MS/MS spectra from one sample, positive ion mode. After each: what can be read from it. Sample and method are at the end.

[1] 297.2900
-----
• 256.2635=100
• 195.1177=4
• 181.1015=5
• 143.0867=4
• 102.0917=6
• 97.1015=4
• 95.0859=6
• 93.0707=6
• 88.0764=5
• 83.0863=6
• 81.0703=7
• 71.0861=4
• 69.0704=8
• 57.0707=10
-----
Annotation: Tentatively Palmitamide, CCCCCCCCCCCCCCCC(N)=O or a related isomer (C16H33NO, [M+CH3CN+H]+). This ion alone may not settle the call. Elutes at 10.8 min.
Peak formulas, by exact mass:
- 256.2635 C16H34NO+ (C2H3N lost)
- 102.0917 C5H12NO+
- 97.1015 C7H13+
- 95.0859 C7H11+
- 93.0707 C7H9+
- 88.0764 C4H10NO+
- 83.0863 C6H11+
- 81.0703 C6H9+
- 71.0861 C5H11+
- 69.0704 C5H9+
- 57.0707 C4H9+

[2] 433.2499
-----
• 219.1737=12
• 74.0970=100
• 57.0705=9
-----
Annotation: Low-mass fragments fit 74.0970 C4H12N+, 57.0705 C4H9+. Formula: undetermined. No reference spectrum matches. Elutes at 10.8 min.

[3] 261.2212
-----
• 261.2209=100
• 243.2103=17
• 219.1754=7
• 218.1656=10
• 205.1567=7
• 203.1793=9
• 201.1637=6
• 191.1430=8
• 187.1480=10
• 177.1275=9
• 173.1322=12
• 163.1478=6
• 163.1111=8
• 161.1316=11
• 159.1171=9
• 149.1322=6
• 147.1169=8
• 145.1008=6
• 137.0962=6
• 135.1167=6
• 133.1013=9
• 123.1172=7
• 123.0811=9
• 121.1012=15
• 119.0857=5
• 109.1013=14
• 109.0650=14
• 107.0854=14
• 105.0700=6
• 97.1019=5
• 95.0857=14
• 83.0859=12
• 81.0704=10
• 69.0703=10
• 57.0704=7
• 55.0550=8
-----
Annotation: Composition C18H29O+; not identified further. Elutes at 10.9 min.
Peak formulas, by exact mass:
- 261.2209 precursor
- 219.1754 C15H23O+ (C3H6 lost)
- 203.1793 C15H23+ (C3H6O lost)
- 201.1637 C15H21+ (C3H8O lost)
- 191.1430 C13H19O+ (C5H10 lost)
- 187.1480 C14H19+ (C4H10O lost)
- 177.1275 C12H17O+ (C6H12 lost)
- 173.1322 C13H17+ (C5H12O lost)
- 163.1478 C12H19+ (C6H10O lost)
- 159.1171 C12H15+
- 149.1322 C11H17+
- 147.1169 C11H15+
- 145.1008 C11H13+
- 137.0962 C9H13O+
- 135.1167 C10H15+
- 133.1013 C10H13+
- 123.1172 C9H15+
- 123.0811 C8H11O+
- 121.1012 C9H13+
- 119.0857 C9H11+
- 109.1013 C8H13+
- 109.0650 C7H9O+
- 107.0854 C8H11+
- 105.0700 C8H9+
- 97.1019 C7H13+
- 95.0857 C7H11+
- 83.0859 C6H11+
- 81.0704 C6H9+
- 69.0703 C5H9+
- 57.0704 C4H9+
- 55.0550 C4H7+

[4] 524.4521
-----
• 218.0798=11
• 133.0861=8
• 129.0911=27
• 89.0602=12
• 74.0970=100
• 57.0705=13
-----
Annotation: Tentative composition C28H62NO7+. This scan alone may not settle the call. Elutes at 10.9 min.
Peak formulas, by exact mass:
- 129.0911 C7H13O2+
- 57.0705 C4H9+

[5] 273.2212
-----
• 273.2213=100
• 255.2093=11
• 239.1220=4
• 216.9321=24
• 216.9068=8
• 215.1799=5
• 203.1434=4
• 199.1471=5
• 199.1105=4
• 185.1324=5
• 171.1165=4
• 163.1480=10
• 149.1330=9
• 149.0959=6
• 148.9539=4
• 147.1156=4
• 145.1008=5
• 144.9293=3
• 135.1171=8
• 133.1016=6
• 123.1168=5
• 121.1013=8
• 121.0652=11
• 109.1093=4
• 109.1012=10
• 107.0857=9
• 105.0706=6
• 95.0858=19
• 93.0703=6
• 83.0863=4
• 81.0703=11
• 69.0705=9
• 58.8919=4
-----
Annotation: Composition C19H29O+; not identified further. Elutes at 10.9 min.
Peak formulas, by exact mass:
- 273.2213 precursor
- 215.1799 C16H23+ (C3H6O lost)
- 203.1434 C14H19O+ (C5H10 lost)
- 185.1324 C14H17+ (C5H12O lost)
- 171.1165 C13H15+
- 163.1480 C12H19+
- 149.1330 C11H17+
- 149.0959 C10H13O+
- 145.1008 C11H13+
- 135.1171 C10H15+
- 133.1016 C10H13+
- 123.1168 C9H15+
- 121.1013 C9H13+
- 121.0652 C8H9O+
- 109.1012 C8H13+
- 107.0857 C8H11+
- 105.0706 C8H9+
- 95.0858 C7H11+
- 93.0703 C7H9+
- 83.0863 C6H11+
- 81.0703 C6H9+
- 69.0705 C5H9+

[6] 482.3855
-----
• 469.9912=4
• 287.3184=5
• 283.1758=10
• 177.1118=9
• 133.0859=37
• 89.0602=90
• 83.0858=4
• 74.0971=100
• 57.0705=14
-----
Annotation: Tentative composition C28H52NO5+. Elutes at 11.0 min.
Peak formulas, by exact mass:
- 83.0858 C6H11+
- 57.0705 C4H9+

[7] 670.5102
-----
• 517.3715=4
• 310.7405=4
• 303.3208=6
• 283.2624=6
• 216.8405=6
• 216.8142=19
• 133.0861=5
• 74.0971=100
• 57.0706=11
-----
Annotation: Tentative composition C34H72NO11+. This scan alone may not settle the call. Elutes at 11.0 min.
Peak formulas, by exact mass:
- 133.0861 C6H13O3+
- 57.0706 C4H9+

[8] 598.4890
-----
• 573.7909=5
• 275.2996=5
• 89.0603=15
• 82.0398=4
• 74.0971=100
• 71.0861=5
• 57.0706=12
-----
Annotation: Composition C31H68NO9+; not identified further. Likely class: Organooxygen compounds. This scan alone may not settle the call. Elutes at 11.1 min.
Peak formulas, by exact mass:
- 71.0861 C5H11+
- 57.0706 C4H9+

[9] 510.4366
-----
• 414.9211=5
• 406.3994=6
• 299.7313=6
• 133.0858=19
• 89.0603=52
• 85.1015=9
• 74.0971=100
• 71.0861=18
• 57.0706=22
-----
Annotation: Tentative composition C27H60NO7+. Elutes at 11.1 min.
Peak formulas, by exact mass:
- 85.1015 C6H13+
- 71.0861 C5H11+
- 57.0706 C4H9+

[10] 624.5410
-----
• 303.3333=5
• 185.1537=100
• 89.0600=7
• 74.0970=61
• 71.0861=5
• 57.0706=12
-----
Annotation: Low-mass fragments fit 89.0600 C4H9O2+, 74.0970 C4H12N+, 71.0861 C5H11+, 57.0706 C4H9+. Formula: undetermined. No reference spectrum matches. Elutes at 11.4 min.

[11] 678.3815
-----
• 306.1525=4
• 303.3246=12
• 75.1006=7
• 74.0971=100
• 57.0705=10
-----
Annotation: Low-mass fragments fit 74.0971 C4H12N+, 57.0705 C4H9+. Formula: undetermined. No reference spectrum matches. Elutes at 11.6 min.

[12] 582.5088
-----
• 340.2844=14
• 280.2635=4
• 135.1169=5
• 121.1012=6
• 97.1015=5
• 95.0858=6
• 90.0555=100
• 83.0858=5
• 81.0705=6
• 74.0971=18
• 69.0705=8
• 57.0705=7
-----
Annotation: Likely formula C35H67NO5 ([M+H]+, ion C35H68NO5+). Elutes at 11.8 min.
Chance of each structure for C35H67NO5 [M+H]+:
- COC(=O)CNC(=O)CC(CCCCCCCCCCCC(C)C)OC(=O)CCCCCCCCCCCC(C)C (in silico) (19%)
- none of these (81%)
Peak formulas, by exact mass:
- 280.2635 C18H34NO+
- 135.1169 C10H15+
- 121.1012 C9H13+
- 97.1015 C7H13+
- 95.0858 C7H11+
- 90.0555 C3H8NO2+
- 83.0858 C6H11+
- 81.0705 C6H9+
- 74.0971 C4H12N+
- 69.0705 C5H9+
- 57.0705 C4H9+

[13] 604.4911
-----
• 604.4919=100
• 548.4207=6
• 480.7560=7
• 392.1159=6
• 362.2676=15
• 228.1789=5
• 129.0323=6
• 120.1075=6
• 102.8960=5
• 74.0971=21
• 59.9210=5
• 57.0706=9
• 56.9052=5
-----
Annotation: Likely formula C35H67NO5 ([M+Na]+, ion C35H67NNaO5+). This ion alone may not settle the call. Elutes at 11.8 min.
Peak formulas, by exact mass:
- 604.4919 precursor
- 362.2676 C20H37NNaO3+
- 74.0971 C4H12N+
- 57.0706 C4H9+

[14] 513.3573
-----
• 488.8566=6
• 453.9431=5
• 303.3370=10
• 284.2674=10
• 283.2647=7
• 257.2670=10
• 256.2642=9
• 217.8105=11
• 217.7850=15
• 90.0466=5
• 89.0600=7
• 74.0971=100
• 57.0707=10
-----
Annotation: Low-mass fragments fit 89.0600 C4H9O2+, 74.0971 C4H12N+. Formula: undetermined. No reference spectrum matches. Elutes at 12.1 min.

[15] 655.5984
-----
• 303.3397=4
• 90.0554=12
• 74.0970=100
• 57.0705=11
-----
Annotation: Ranked ion formulas (unconfirmed): C39H79N2O5+ 0.58. If C39H79N2O5+: assigned ions: 90.0554 C3H8NO2+, 74.0970 C4H12N+, 57.0705 C4H9+. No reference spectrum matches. Elutes at 12.3 min.

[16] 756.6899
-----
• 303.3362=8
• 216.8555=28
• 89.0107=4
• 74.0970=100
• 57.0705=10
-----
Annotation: Low-mass fragments fit 74.0970 C4H12N+, 57.0705 C4H9+. Formula: undetermined. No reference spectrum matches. Elutes at 12.3 min.

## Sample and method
Source given for the study: environmental samples
Mass spectrometer: Q Exactive HF
Study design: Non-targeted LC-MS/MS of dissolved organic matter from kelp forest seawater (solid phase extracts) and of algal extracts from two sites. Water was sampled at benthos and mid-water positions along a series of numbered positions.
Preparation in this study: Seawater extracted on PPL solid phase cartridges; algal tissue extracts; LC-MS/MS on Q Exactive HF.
Material: seawater dissolved organic matter
Water position: Mid_water
Setting: kelp forest site 1
Extract: PPL solid phase extraction
Title: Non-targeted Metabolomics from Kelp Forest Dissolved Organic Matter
